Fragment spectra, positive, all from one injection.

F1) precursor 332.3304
95.0839   2
97.0982   1
105.0690   4 = C8H9+
125.9945   1
127.0070   1
129.9846   2
137.1302   1
155.9917   1
156.1383   1
167.1393   1
184.1337   2
204.1389   1
240.2674   44 = C16H34N+ (C7H8 lost)
241.0428   1
241.2699   11
242.2767   3
243.8666   1
251.8592   1
296.3335   1
313.2646   1
330.3051   1
332.3302   100 = precursor
-> [M]+ of C23H42N; a weak lead is Benzyl-dimethyl-tetradecylammonium, CCCCCCCCCCCCCC[N+](C)(C)Cc1ccccc1 or something close to it. A better scan would help confirm this. Estimated probability 0.52. Eluted at 678 s.
Structure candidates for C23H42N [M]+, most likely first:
- Benzyl-dimethyl-tetradecylammonium, CCCCCCCCCCCCCC[N+](C)(C)Cc1ccccc1 0.52
- other 0.48

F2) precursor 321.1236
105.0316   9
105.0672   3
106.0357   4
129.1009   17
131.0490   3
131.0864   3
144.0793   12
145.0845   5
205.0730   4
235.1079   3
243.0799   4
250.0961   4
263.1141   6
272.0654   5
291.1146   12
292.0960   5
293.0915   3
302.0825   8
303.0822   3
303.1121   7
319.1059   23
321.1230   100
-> Neutral losses: H2O to 303.1121, C2H4 to 293.0915. Formula candidates: C19H17N2O3+ (score 0.31, explains 80%). Eluted at 418 s.

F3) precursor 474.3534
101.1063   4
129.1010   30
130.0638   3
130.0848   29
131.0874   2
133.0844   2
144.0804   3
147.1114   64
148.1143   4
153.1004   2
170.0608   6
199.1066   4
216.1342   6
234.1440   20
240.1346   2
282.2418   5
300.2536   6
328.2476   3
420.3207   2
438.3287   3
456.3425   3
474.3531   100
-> Low-mass fragments fit 101.1063 C5H13N2+. Formula candidates: C24H48N3O6+ (score 0.21, explains 89%). Eluted at 499 s.

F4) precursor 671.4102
116.0692   10 = C5H10NO2+
120.0788   8 = C8H10N+
129.1006   8 = C6H13N2O+
144.0787   6 = C10H10N+
171.1489   7 = C9H19N2O+
183.1490   9 = C10H19N2O+
199.1440   6
215.0830   7
217.0976   9 = C17H13+
217.1305   8 = C13H17N2O+
229.1532   12 = C11H21N2O3+
230.1124   6 = C9H16N3O4+
244.1265   6 = C10H18N3O4+
245.1300   14 = C19H17+
279.1699   8
360.1919   11
376.2228   14
447.1670   8
473.2746   100 = C25H37N4O5+ (C10H18N2O2 lost)
474.2808   35
475.2856   6
671.4178   9
-> [M+H]+ of C35H54N6O7; a weak lead is CC(C)CC(NC(=O)C(Cc1ccccc1)NC(=O)C1CCCN1C(=O)C1CCCN1C(=O)C(NC(=O)C(N)C(C)C)C(C)C)C(=O)O or something close to it. Likely class: Polypeptides. Estimated probability 0.53. Eluted at 430 s.
Structure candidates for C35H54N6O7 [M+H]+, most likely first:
- CC(C)CC(NC(=O)C(Cc1ccccc1)NC(=O)C1CCCN1C(=O)C1CCCN1C(=O)C(NC(=O)C(N)C(C)C)C(C)C)C(=O)O 0.53
- CCC(C)C(NC(=O)C(Cc1ccccc1)NC(=O)C1CCCN1C(=O)C1CCCN1C(=O)C(NC(=O)C(N)C(C)C)C(C)C)C(=O)O (in silico) 0.05
- other 0.42

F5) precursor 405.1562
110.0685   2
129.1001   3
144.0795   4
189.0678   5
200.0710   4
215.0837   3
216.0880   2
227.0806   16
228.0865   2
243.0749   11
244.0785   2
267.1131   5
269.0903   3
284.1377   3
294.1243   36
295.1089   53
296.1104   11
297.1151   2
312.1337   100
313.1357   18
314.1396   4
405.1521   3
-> Formula candidates: C19H25N4O4S+ (score 0.12, explains 100%). Eluted at 451 s.

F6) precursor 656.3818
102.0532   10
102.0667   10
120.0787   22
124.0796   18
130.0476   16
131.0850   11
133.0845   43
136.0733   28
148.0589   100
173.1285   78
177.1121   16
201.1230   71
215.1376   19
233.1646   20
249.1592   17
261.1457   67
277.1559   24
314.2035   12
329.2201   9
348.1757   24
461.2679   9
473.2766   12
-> Low-mass fragments fit 102.0532 C4H8NO2+. Eluted at 489 s.

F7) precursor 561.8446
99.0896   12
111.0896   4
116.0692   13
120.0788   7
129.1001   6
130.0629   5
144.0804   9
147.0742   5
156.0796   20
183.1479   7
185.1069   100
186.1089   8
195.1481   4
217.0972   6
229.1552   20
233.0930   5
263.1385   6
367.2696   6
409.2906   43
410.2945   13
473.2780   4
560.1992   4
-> Low-mass fragments fit 116.0692 C5H10NO2+, 99.0896 C5H11N2+. Eluted at 422 s.

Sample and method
Species: Xenorhabdus
Acquired on: impact
Preparation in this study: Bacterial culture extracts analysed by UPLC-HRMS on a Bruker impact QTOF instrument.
Study: Xenorhabdus Photorhabdus GoetheUni
MassIVE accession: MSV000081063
